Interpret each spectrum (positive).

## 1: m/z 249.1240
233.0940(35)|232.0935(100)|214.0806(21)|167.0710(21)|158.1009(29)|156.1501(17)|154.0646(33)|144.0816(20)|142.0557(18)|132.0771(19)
Tentative composition C13H17N2O3+. This scan alone may not settle the call. tR 65 s.

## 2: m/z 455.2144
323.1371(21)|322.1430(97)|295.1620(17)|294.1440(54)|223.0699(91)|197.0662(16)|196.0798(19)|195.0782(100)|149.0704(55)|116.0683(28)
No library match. Formula: undetermined. tR 66 s.

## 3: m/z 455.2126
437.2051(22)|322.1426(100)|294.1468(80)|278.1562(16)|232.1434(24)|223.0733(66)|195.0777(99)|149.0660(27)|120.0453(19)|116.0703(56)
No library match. Formula: undetermined. Fragments with one fitting formula: 116.0703 C5H10NO2+. tR 67 s.

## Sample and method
Source: Homo sapiens
MS platform: maXis
Sample: method: reverse phase C18, ESI positive, maXis II; material: feces; clinical group: healthy; extract: methanol-water (1:1)
Dataset: twin study
